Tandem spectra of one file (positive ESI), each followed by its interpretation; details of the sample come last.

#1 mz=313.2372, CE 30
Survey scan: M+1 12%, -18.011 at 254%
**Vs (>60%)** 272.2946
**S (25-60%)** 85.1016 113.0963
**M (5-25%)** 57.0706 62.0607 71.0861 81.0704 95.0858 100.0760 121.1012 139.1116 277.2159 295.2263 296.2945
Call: Tentative composition C18H33O4+. Retention time: 786 s.
Peak formulas, by exact mass: m/z 57.0706 C4H9+; m/z 71.0861 C5H11+; m/z 81.0704 C6H9+; m/z 85.1016 C6H13+; m/z 95.0858 C7H11+; m/z 113.0963 C7H13O+; m/z 121.1012 C9H13+; m/z 139.1116 C9H15O+; m/z 277.2159 C18H29O2+; m/z 295.2263 C18H31O3+

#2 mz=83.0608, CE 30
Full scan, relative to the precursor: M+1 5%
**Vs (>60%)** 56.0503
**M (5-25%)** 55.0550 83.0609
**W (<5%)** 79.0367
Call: [M+H]+ of C4H6N2; best candidate, uncertain: Fomepizole, Cc1cn[nH]c1. Retention time: 786 s.
Peak formulas, by exact mass: m/z 56.0503 C3H6N+; m/z 83.0609 C4H7N2+ (precursor)
Chance of each structure for C4H6N2 [M+H]+: Fomepizole, Cc1cn[nH]c1 (0.53); 4-methylimidazole, Cc1cnc[nH]1 (0.06); N-methylpyrazole, Cn1cccn1 (0.03); something else (0.38)

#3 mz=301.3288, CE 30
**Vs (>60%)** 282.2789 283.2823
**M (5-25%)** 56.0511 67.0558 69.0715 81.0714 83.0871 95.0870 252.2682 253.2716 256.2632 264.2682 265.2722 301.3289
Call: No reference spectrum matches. Formula: undetermined. The spectrum may be mixed. Retention time: 787 s.

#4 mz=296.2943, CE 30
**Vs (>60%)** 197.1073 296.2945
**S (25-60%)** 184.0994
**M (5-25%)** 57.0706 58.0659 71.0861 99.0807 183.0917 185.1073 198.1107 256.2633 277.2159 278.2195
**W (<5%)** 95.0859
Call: Tentative composition C19H38NO+. The spectrum may be mixed. Retention time: 785 s.

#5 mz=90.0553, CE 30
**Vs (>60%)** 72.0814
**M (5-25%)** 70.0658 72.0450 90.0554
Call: The ion is C3H8NO2+. Much of the strong signal is not assigned to this ion. The spectrum may be mixed. Retention time: 785 s.

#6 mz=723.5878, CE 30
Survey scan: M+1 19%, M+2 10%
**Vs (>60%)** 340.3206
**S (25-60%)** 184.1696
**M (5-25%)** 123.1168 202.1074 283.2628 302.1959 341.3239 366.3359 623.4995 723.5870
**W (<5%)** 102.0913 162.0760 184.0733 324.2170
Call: Tentative composition C42H79N2O7+. Retention time: 787 s.
Peak formulas, by exact mass: m/z 102.0913 C5H12NO+; m/z 123.1168 C9H15+; m/z 162.0760 C6H12NO4+; m/z 184.1696 C11H22NO+; m/z 202.1074 C9H16NO4+; m/z 283.2628 C18H35O2+; m/z 302.1959 C15H28NO5+; m/z 324.2170 C18H30NO4+; m/z 340.3206 C21H42NO2+; m/z 366.3359 C23H44NO2+; m/z 623.4995 C36H67N2O6+; m/z 723.5870 C42H79N2O7+ (precursor)

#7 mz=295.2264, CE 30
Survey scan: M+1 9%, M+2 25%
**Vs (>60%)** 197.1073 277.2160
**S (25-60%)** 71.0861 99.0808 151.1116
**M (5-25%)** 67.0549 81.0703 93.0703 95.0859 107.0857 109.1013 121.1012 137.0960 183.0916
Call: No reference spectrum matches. Formula: undetermined. Neutral losses: H2O to 277.2160. Low-mass fragments fit 151.1116 C10H15O+, 137.0960 C9H13O+, 121.1012 C9H13+, 109.1013 C8H13+, 107.0857 C8H11+, 99.0808 C6H11O+, 95.0859 C7H11+, 93.0703 C7H9+, 81.0703 C6H9+, 71.0861 C5H11+, 67.0549 C5H7+. Retention time: 786 s.

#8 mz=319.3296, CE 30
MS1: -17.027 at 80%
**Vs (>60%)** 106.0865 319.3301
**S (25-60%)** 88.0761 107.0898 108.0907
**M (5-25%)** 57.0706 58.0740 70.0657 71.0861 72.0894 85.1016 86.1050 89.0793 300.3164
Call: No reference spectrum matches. Formula: undetermined. Low-mass fragments fit 106.0865 C4H12NO2+, 88.0761 C4H10NO+, 85.1016 C6H13+, 71.0861 C5H11+, 70.0657 C4H8N+, 57.0706 C4H9+. Retention time: 786 s.

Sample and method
Source: Mus musculus
Instrument: Thermo Q Exactive Orbitrap
This injection: time: day 21 after surgery; strain: C57BL/6; treatment: sham surgery; material: kidney; method: positive mode
Project: The metabolomic resetting effect of FG4592 in AKI to CKD transition-day 21
Accession: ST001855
